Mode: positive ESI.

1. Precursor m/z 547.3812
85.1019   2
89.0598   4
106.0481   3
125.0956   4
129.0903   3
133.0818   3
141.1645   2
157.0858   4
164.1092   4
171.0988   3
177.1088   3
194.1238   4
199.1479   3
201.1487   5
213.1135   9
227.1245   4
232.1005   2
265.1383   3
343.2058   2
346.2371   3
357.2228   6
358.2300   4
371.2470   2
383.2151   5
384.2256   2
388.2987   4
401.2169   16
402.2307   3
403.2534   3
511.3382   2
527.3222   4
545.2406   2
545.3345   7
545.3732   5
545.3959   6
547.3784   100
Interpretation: Tentative composition C27H56NaO9+. This ion alone may not settle the call. Observed at 6.0 min.

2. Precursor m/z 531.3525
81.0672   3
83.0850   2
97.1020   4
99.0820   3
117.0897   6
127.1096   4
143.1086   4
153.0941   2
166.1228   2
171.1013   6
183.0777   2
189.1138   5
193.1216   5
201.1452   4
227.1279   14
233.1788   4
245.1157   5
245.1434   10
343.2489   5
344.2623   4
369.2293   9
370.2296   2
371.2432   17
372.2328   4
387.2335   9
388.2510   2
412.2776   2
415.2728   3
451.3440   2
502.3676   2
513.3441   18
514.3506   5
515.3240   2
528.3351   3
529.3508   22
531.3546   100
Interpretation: Small ions: 171.1013 C9H15O3+, 166.1228 C10H16NO+, 83.0850 C6H11+. Observed at 6.1 min.

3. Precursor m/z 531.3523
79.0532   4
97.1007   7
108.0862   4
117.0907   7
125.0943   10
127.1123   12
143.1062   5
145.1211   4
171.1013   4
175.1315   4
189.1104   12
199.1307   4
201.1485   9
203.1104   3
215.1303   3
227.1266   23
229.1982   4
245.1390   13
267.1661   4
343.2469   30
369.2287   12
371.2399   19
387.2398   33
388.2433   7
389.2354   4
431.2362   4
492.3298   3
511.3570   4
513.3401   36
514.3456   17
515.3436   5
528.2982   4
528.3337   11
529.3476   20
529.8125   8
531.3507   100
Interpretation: Mass differences fit H2O to 513.3401. Small ions: 171.1013 C9H15O3+, 143.1062 C8H15O2+, 117.0907 C6H13O2+, 97.1007 C7H13+. Observed at 6.1 min.

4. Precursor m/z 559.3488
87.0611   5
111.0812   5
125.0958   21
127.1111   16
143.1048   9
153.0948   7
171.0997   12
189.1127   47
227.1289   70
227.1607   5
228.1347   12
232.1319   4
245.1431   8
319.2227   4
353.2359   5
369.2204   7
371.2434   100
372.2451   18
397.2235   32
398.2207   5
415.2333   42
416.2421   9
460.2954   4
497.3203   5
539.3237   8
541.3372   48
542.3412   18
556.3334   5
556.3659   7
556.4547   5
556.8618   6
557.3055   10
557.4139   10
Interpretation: Tentative composition C29H51O10+. Observed at 6.1 min.
Peak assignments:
- 111.0812: C7H11O+
- 125.0958: C8H13O+
- 127.1111: C8H15O+
- 189.1127: C9H17O4+
- 371.2434: C20H35O6+
- 415.2333: C21H35O8+
- 541.3372: C29H49O9+ (H2O lost)

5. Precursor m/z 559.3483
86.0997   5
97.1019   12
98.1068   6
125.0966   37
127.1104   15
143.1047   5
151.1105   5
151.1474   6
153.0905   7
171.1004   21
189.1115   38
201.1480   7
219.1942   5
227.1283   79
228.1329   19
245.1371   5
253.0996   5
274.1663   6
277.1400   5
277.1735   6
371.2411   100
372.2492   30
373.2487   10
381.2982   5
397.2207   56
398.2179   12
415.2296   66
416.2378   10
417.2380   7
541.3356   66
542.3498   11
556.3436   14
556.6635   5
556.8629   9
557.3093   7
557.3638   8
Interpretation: Tentative composition C29H51O10+. Observed at 6.2 min.
Peak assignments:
- 97.1019: C7H13+
- 125.0966: C8H13O+
- 151.1105: C10H15O+
- 151.1474: C11H19+
- 153.0905: C9H13O2+
- 171.1004: C9H15O3+
- 189.1115: C9H17O4+
- 201.1480: C11H21O3+
- 219.1942: C12H27O3+
- 227.1283: C12H19O4+
- 245.1371: C12H21O5+
- 253.0996: C20H13+
- 371.2411: C20H35O6+
- 381.2982: C23H41O4+
- 397.2207: C21H33O7+
- 416.2378: C21H36O8+•
- 541.3356: C29H49O9+ (H2O lost)

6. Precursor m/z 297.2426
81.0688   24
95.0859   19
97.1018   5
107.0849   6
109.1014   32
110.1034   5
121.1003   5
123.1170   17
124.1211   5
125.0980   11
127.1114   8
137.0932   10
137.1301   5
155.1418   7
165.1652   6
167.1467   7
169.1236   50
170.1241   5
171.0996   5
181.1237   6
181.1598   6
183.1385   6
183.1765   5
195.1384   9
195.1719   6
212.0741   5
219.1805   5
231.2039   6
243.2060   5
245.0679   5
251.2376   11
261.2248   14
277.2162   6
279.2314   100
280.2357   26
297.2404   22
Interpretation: Composition C18H33O3+; not identified further. A better scan would help confirm this. Confidence 0.98. Observed at 6.2 min.
Peak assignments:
- 81.0688: C6H9+
- 95.0859: C7H11+
- 97.1018: C7H13+
- 107.0849: C8H11+
- 109.1014: C8H13+
- 121.1003: C9H13+
- 123.1170: C9H15+
- 127.1114: C8H15O+
- 155.1418: C10H19O+
- 183.1385: C11H19O2+
- 195.1384: C12H19O2+
- 251.2376: C17H31O+ (CH2O2 lost)
- 279.2314: C18H31O2+ (H2O lost)
- 297.2404: precursor

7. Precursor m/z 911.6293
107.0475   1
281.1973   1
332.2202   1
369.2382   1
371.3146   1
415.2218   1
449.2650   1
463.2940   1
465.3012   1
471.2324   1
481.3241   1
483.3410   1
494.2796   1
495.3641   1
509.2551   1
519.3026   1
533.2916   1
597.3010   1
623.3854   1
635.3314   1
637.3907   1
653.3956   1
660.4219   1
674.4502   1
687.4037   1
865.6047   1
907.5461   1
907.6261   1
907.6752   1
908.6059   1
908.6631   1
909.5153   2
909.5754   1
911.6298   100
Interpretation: Tentative composition C45H92NaO16+. This ion alone may not settle the call. Observed at 6.2 min.

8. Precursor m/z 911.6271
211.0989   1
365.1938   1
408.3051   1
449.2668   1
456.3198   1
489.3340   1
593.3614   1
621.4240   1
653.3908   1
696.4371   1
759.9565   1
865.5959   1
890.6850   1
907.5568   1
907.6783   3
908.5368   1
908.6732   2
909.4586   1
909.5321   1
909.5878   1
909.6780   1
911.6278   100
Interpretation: Tentative composition C45H92NaO16+. This ion alone may not settle the call. Observed at 6.2 min.

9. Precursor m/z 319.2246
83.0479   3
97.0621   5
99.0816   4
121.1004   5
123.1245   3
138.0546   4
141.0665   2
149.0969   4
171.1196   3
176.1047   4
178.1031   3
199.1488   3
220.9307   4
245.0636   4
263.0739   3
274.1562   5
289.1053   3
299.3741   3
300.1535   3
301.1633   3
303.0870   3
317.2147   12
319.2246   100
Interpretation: Composition C18H32NaO3+; not identified further. This ion alone may not settle the call. Observed at 6.2 min.

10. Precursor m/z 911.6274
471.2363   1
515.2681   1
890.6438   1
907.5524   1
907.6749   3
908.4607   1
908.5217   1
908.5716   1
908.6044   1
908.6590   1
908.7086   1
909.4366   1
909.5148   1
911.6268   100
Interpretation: Tentative composition C45H92NaO16+. This ion alone may not settle the call. Observed at 6.2 min.

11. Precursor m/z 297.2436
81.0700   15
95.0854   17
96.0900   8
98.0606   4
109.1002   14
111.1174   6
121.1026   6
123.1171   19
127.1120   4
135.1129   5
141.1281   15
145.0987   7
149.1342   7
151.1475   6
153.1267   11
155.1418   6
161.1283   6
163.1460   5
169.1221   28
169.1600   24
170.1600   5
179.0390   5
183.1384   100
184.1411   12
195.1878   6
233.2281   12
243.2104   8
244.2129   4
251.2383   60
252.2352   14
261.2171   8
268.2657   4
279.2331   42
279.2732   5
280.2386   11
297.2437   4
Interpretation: Composition C18H33O3+; not identified further. A better scan would help confirm this. Confidence 0.93. Observed at 6.2 min.
Peak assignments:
- 81.0700: C6H9+
- 95.0854: C7H11+
- 109.1002: C8H13+
- 111.1174: C8H15+
- 123.1171: C9H15+
- 127.1120: C8H15O+
- 141.1281: C9H17O+
- 151.1475: C11H19+
- 153.1267: C10H17O+
- 155.1418: C10H19O+
- 169.1221: C10H17O2+
- 183.1384: C11H19O2+
- 243.2104: C18H27+ (3 H2O lost)
- 297.2437: precursor

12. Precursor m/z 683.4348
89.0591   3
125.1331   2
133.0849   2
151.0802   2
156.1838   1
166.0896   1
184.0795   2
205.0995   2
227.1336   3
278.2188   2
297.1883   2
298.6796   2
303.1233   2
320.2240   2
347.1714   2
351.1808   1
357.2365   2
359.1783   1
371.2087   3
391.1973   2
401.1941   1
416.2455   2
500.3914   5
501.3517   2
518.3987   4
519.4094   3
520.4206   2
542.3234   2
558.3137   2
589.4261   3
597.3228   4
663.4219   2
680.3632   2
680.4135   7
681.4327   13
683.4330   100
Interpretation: Tentative composition C37H63O11+. A better scan would help confirm this. Observed at 6.3 min.

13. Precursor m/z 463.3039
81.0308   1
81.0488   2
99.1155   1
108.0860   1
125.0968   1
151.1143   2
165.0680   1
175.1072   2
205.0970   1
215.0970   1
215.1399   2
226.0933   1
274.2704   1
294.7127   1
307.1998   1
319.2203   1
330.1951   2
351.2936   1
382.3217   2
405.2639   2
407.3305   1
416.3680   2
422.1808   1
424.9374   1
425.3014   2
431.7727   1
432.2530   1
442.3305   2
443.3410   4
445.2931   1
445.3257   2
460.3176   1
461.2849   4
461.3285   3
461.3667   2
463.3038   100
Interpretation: Tentative composition C25H44NaO6+. This ion alone may not settle the call. Observed at 6.3 min.

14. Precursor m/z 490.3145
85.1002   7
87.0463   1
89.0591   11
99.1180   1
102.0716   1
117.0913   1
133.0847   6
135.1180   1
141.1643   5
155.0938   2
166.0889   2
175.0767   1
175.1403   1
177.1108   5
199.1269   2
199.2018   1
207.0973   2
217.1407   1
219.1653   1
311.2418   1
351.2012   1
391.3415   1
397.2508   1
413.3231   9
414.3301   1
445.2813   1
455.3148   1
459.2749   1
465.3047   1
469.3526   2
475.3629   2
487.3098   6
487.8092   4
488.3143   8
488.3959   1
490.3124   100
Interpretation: Small ions: 117.0913 C6H13O2+, 89.0591 C4H9O2+. Observed at 6.3 min.

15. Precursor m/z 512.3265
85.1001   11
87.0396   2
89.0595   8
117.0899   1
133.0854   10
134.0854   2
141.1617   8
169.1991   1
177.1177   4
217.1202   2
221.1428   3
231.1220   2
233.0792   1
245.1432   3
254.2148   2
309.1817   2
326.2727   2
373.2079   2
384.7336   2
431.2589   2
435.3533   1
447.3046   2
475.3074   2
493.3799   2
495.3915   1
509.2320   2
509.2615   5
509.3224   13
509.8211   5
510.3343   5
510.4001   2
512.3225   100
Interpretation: Tentative composition C29H48NNaO3P+. Observed at 6.3 min.
